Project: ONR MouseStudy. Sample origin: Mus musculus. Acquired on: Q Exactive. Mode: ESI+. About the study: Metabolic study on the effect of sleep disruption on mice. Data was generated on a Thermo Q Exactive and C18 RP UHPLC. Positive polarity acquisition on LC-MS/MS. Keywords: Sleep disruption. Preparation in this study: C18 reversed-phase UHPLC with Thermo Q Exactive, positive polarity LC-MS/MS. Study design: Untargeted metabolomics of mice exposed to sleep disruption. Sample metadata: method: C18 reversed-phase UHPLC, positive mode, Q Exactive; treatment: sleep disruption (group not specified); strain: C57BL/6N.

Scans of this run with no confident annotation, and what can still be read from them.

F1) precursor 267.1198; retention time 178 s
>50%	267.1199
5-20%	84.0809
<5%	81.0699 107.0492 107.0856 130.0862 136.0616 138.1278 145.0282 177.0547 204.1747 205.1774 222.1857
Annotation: Low-mass fragments fit 107.0856 C8H11+, 84.0809 C5H10N+, 81.0699 C6H9+.

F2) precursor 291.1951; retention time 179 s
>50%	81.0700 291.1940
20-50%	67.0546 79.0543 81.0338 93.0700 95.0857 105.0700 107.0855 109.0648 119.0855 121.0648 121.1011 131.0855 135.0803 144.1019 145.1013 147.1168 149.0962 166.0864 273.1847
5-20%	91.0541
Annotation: Losses from the precursor: H2O to 273.1847. Low-mass fragments fit 147.1168 C11H15+, 145.1013 C11H13+, 131.0855 C10H11+, 119.0855 C9H11+, 107.0855 C8H11+, 105.0700 C8H9+, 95.0857 C7H11+, 93.0700 C7H9+, 91.0541 C7H7+, 81.0700 C6H9+, 79.0543 C6H7+, 67.0546 C5H7+.

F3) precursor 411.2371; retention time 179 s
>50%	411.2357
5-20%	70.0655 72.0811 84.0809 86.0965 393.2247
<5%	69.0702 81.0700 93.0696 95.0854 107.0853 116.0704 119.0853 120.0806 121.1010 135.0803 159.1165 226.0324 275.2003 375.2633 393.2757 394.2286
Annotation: Low-mass fragments fit 159.1165 C12H15+, 120.0806 C8H10N+, 119.0853 C9H11+, 116.0704 C5H10NO2+, 107.0853 C8H11+, 95.0854 C7H11+, 93.0696 C7H9+, 86.0965 C5H12N+, 84.0809 C5H10N+, 81.0700 C6H9+, 72.0811 C4H10N+, 70.0655 C4H8N+, 69.0702 C5H9+.

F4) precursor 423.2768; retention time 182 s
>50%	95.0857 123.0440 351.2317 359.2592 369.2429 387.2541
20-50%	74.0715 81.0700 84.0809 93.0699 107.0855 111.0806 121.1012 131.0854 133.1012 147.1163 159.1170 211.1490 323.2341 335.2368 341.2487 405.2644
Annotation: Losses from the precursor: 2 H2O to 387.2541, CH2O2 + H2O to 359.2592. Low-mass fragments fit 159.1170 C12H15+, 147.1163 C11H15+, 133.1012 C10H13+, 131.0854 C10H11+, 107.0855 C8H11+, 95.0857 C7H11+, 93.0699 C7H9+, 84.0809 C5H10N+, 81.0700 C6H9+, 74.0715 C2H8N3+.

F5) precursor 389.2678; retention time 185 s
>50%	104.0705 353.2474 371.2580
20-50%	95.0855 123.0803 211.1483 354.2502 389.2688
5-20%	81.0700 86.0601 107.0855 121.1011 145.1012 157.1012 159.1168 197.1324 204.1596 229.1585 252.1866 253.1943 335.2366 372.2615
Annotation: Ion formula probably C24H37O4+. Likely class: Steroids and steroid derivatives. (p = 0.76).
Assigned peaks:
81.0700: C6H9+
95.0855: C7H11+
107.0855: C8H11+
123.0803: C8H11O+
145.1012: C11H13+
157.1012: C12H13+
159.1168: C12H15+
197.1324: C15H17+ (loss of C9H20O4)
211.1483: C16H19+ (loss of C8H18O4)
229.1585: C16H21O+ (loss of C8H16O3)
252.1866: C19H24+•
253.1943: C19H25+ (loss of C5H12O4)
335.2366: C24H31O+ (loss of 3 H2O)
353.2474: C24H33O2+ (loss of 2 H2O)
371.2580: C24H35O3+ (loss of H2O)
389.2688: C24H37O4+ precursor

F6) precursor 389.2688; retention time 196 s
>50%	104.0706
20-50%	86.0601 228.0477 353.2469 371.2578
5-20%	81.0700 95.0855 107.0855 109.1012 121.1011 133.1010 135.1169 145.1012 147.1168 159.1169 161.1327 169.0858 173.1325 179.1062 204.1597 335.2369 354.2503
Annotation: Ion formula probably C24H37O4+. (p = 0.74).
Assigned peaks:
81.0700: C6H9+
95.0855: C7H11+
107.0855: C8H11+
109.1012: C8H13+
133.1010: C10H13+
135.1169: C10H15+
145.1012: C11H13+
147.1168: C11H15+
159.1169: C12H15+
161.1327: C12H17+
169.0858: C9H13O3+
173.1325: C13H17+
179.1062: C11H15O2+
335.2369: C24H31O+ (loss of 3 H2O)
353.2469: C24H33O2+ (loss of 2 H2O)
371.2578: C24H35O3+ (loss of H2O)

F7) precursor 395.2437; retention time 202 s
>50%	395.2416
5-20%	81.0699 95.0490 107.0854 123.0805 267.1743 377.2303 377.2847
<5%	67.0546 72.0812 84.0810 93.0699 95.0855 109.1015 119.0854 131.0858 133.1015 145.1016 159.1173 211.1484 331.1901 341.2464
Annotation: Low-mass fragments fit 159.1173 C12H15+, 145.1016 C11H13+, 133.1015 C10H13+, 131.0858 C10H11+, 119.0854 C9H11+, 109.1015 C8H13+, 107.0854 C8H11+, 95.0855 C7H11+, 93.0699 C7H9+, 84.0810 C5H10N+, 81.0699 C6H9+, 72.0812 C4H10N+, 67.0546 C5H7+.

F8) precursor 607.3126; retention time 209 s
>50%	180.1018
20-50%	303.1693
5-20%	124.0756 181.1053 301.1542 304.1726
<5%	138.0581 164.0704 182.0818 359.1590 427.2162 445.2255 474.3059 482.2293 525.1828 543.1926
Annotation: Ion C33H43N4O7+, likely [M+H]+ of C33H42N4O7; structure open. (p = 0.89).
Assigned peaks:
124.0756: C7H10NO+
180.1018: C10H14NO2+
301.1542: C17H21N2O3+
303.1693: C17H23N2O3+

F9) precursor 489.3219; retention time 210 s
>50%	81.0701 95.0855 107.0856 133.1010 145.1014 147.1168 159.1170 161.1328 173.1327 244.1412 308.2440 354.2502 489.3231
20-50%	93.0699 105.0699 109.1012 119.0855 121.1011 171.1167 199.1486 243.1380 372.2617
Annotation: Ion formula probably C29H45O6+. (p = 0.53).
Assigned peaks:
81.0701: C6H9+
93.0699: C7H9+
95.0855: C7H11+
105.0699: C8H9+
107.0856: C8H11+
109.1012: C8H13+
119.0855: C9H11+
133.1010: C10H13+
145.1014: C11H13+
147.1168: C11H15+
159.1170: C12H15+
161.1328: C12H17+
171.1167: C13H15+
173.1327: C13H17+
199.1486: C15H19+
243.1380: C16H19O2+
489.3231: C29H45O6+ precursor

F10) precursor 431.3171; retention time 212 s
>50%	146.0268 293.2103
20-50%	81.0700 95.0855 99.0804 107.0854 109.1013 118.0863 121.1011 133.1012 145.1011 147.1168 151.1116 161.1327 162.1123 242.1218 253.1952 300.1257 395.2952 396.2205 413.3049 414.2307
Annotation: Ion C27H43O4+, likely [M+H]+ of C27H42O4; structure open. (p = 0.82).
Assigned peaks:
81.0700: C6H9+
95.0855: C7H11+
99.0804: C6H11O+
107.0854: C8H11+
109.1013: C8H13+
133.1012: C10H13+
145.1011: C11H13+
147.1168: C11H15+
151.1116: C10H15O+
161.1327: C12H17+
253.1952: C19H25+ (loss of C8H18O4)
293.2103: C18H29O3+ (loss of C9H14O)
395.2952: C27H39O2+ (loss of 2 H2O)
413.3049: C27H41O3+ (loss of H2O)

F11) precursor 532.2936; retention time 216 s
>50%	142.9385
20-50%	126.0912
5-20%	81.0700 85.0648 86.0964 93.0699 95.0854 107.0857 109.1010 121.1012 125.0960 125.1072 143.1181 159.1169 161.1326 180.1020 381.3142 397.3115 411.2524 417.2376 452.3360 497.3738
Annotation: Losses from the precursor: SO3 to 452.3360. Low-mass fragments fit 161.1326 C12H17+, 159.1169 C12H15+, 125.1072 C7H13N2+, 109.1010 C8H13+, 107.0857 C8H11+, 95.0854 C7H11+, 93.0699 C7H9+, 86.0964 C5H12N+, 81.0700 C6H9+.

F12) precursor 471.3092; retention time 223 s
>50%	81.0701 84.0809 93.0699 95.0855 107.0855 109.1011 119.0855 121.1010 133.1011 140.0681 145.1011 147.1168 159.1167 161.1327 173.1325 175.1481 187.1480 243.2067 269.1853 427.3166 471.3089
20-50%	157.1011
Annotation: Low-mass fragments fit 173.1325 C13H17+, 161.1327 C12H17+, 159.1167 C12H15+, 157.1011 C12H13+, 147.1168 C11H15+, 145.1011 C11H13+, 133.1011 C10H13+, 119.0855 C9H11+, 109.1011 C8H13+, 107.0855 C8H11+, 95.0855 C7H11+, 93.0699 C7H9+, 84.0809 C5H10N+, 81.0701 C6H9+.

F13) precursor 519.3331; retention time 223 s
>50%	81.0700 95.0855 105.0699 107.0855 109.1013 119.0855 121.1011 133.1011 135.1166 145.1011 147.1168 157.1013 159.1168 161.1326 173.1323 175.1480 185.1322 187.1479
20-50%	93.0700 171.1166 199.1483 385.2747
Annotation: Ion formula probably C30H47O7+. (p = 0.88).
Assigned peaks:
81.0700: C6H9+
93.0700: C7H9+
95.0855: C7H11+
105.0699: C8H9+
107.0855: C8H11+
109.1013: C8H13+
119.0855: C9H11+
133.1011: C10H13+
135.1166: C10H15+
145.1011: C11H13+
147.1168: C11H15+
157.1013: C12H13+
159.1168: C12H15+
161.1326: C12H17+
171.1166: C13H15+
173.1323: C13H17+
175.1480: C13H19+
185.1322: C14H17+
187.1479: C14H19+
199.1483: C15H19+
385.2747: C25H37O3+ (loss of C5H10O4)

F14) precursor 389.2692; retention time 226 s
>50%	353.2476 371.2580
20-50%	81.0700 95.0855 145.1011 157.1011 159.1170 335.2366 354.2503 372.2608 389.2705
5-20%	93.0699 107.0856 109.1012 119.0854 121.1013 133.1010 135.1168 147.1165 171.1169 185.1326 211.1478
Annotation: Likely CC(CCC(=O)O)C1CCC2C3C(O)C(O)C4CC(O)CCC4(C)C3CC(O)C12C or a close isomer (C24H40O6, [M+H-2H2O]+). (p = 0.82).
Assigned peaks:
81.0700: C6H9+
93.0699: C7H9+
95.0855: C7H11+
107.0856: C8H11+
109.1012: C8H13+
119.0854: C9H11+
133.1010: C10H13+
135.1168: C10H15+
145.1011: C11H13+
147.1165: C11H15+
157.1011: C12H13+
159.1170: C12H15+
171.1169: C13H15+
185.1326: C14H17+
211.1478: C16H19+ (loss of C8H18O4)
335.2366: C24H31O+ (loss of 3 H2O)
353.2476: C24H33O2+ (loss of 2 H2O)
371.2580: C24H35O3+ (loss of H2O)
389.2705: C24H37O4+ precursor
Structure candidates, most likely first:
3beta,7alpha,12alpha-Trihydroxychol-5-en-24-oic Acid, CC(CCC(=O)O)C1CCC2C3C(O)C=C4CC(O)CCC4(C)C3CC(O)C12C as [M+H-H2O]+, p=0.11
CC(CCC(=O)O)C1CCC2C3C(O)C(O)C4CC(O)CCC4(C)C3CC(O)C12C as [M+H-2H2O]+, p=0.05
CC(CCC(=O)O)C1CCC2C3C(=O)C(O)C4CC(O)CCC4(C)C3CCC12C as [M+H-H2O]+, p=0.04
not listed, p=0.80

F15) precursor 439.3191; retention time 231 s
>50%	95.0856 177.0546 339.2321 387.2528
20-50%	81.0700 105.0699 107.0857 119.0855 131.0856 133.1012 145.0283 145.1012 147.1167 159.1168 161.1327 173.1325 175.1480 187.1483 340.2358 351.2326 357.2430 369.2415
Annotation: Ion formula probably C29H43O3+. (p = 0.59).
Assigned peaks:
81.0700: C6H9+
95.0856: C7H11+
105.0699: C8H9+
107.0857: C8H11+
119.0855: C9H11+
131.0856: C10H11+
133.1012: C10H13+
145.0283: C9H5O2+
145.1012: C11H13+
147.1167: C11H15+
159.1168: C12H15+
161.1327: C12H17+
173.1325: C13H17+
175.1480: C13H19+
177.0546: C10H9O3+
187.1483: C14H19+
339.2321: C23H31O2+ (loss of C6H12O)
351.2326: C24H31O2+ (loss of C5H12O)
357.2430: C23H33O3+ (loss of C6H10)
369.2415: C24H33O3+ (loss of C5H10)

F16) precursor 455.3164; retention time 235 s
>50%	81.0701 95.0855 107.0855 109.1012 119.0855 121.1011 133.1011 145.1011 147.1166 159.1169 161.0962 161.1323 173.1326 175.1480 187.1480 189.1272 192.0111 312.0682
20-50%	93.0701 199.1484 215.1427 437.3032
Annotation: Low-mass fragments fit 173.1326 C13H17+, 161.1323 C12H17+, 159.1169 C12H15+, 147.1166 C11H15+, 145.1011 C11H13+, 133.1011 C10H13+, 119.0855 C9H11+, 109.1012 C8H13+, 107.0855 C8H11+, 95.0855 C7H11+, 93.0701 C7H9+, 81.0701 C6H9+.

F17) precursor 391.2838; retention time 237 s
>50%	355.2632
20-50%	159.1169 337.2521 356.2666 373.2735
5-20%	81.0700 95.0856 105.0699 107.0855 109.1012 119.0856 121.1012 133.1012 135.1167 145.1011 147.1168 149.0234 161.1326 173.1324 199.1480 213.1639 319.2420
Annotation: Likely cholic acid, CC(CCC(=O)O)C1CCC2C3C(O)CC4CC(O)CCC4(C)C3CC(O)C12C or a close isomer (C24H40O5, [M+H-H2O]+). (p = 0.73).
Assigned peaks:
81.0700: C6H9+
95.0856: C7H11+
105.0699: C8H9+
107.0855: C8H11+
109.1012: C8H13+
119.0856: C9H11+
133.1012: C10H13+
135.1167: C10H15+
145.1011: C11H13+
147.1168: C11H15+
149.0234: C8H5O3+
159.1169: C12H15+
161.1326: C12H17+
173.1324: C13H17+
199.1480: C15H19+ (loss of C9H20O4)
213.1639: C16H21+ (loss of C8H18O4)
319.2420: C24H31+ (loss of H8O4)
337.2521: C24H33O+ (loss of 3 H2O)
355.2632: C24H35O2+ (loss of 2 H2O)
373.2735: C24H37O3+ (loss of H2O)
Structure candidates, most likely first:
cholic acid, CC(CCC(=O)O)C1CCC2C3C(O)CC4CC(O)CCC4(C)C3CC(O)C12C as [M+H-H2O]+, p=0.35
CC(CCC(=O)O)C1CCC2C3CCC4CC(O)CCC4(C)C34OC4CC12C as [M+H]+, p=0.04
3beta-Hydroxy-11-oxo-5beta-cholan-24-oic Acid, CC(CCC(=O)O)C1CCC2C3CCC4CC(O)CCC4(C)C3C(=O)CC12C as [M+H]+, p=0.04
CC(CCC(=O)O)C1CCC2C3C(O)CC4CC(O)CCC4(C)C3C(O)CC12C as [M+H-H2O]+, p=0.04
3alpha,12alpha,15alpha-Trihydroxy-5beta-cholan-24-oic Acid, CC(CCC(=O)O)C1CC(O)C2C3CCC4CC(O)CCC4(C)C3CC(O)C12C as [M+H-H2O]+, p=0.04
not listed, p=0.49

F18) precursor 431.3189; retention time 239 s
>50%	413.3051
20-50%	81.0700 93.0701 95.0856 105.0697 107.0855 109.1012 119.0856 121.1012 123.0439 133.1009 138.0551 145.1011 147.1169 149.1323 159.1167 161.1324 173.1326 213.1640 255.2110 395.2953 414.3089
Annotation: Low-mass fragments fit 173.1326 C13H17+, 161.1324 C12H17+, 159.1167 C12H15+, 149.1323 C11H17+, 147.1169 C11H15+, 145.1011 C11H13+, 133.1009 C10H13+, 119.0856 C9H11+, 109.1012 C8H13+, 107.0855 C8H11+, 105.0697 C8H9+, 95.0856 C7H11+, 93.0701 C7H9+, 81.0700 C6H9+.

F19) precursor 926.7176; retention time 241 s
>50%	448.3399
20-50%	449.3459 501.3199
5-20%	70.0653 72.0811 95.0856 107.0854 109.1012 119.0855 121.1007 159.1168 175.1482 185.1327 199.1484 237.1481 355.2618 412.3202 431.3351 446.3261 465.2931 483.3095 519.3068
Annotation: Low-mass fragments fit 159.1168 C12H15+, 119.0855 C9H11+, 109.1012 C8H13+, 107.0854 C8H11+, 95.0856 C7H11+, 72.0811 C4H10N+, 70.0653 C4H8N+.

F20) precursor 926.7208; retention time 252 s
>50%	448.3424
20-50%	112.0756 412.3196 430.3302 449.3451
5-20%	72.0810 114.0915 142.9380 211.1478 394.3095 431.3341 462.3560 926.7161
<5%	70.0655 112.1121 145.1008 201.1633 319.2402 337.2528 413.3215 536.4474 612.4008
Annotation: Ion formula probably C55H96N3O8+. (p = 0.56).
Assigned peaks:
70.0655: C4H8N+
72.0810: C4H10N+
112.0756: C6H10NO+
114.0915: C6H12NO+
145.1008: C11H13+
201.1633: C15H21+
211.1478: C16H19+
337.2528: C24H33O+
394.3095: C27H40NO+
448.3424: C27H46NO4+
926.7161: C55H96N3O8+ precursor
Structure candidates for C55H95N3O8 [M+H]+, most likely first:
CC(CCC(=O)NCCCCNCCCNC(=O)CCC(C)C1CCC2C3C(O)CC4CC(O)CCC4(C)C3CC(O)C12C)C1CCC2C3C(O)CC4CC(O)CCC4(C)C3CC(O)C12C, p=0.45
not listed, p=0.55

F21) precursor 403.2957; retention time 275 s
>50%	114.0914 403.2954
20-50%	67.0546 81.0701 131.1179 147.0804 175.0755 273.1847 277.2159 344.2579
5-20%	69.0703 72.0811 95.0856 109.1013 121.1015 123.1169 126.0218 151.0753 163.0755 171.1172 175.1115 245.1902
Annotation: Ion formula probably C24H39N2O3+. (p = 0.52).
Assigned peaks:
67.0546: C5H7+
69.0703: C5H9+
72.0811: C4H10N+
81.0701: C6H9+
95.0856: C7H11+
109.1013: C8H13+
114.0914: C6H12NO+
123.1169: C9H15+
131.1179: C6H15N2O+
147.0804: C10H11O+
151.0753: C9H11O2+
163.0755: C10H11O2+
171.1172: C13H15+
175.0755: C11H11O2+
175.1115: C12H15O+
245.1902: C17H25O+ (loss of C7H14N2O2)
273.1847: C18H25O2+ (loss of C6H14N2O)
277.2159: C18H29O2+ (loss of C6H10N2O)
344.2579: C22H34NO2+ (loss of C2H5NO)
403.2954: C24H39N2O3+ precursor

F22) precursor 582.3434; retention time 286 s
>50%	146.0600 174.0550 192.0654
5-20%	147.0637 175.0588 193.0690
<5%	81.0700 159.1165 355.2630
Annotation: Ion formula probably C34H48NO7+. (p = 0.51).
Assigned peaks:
146.0600: C9H8NO+
174.0550: C10H8NO2+
192.0654: C10H10NO3+
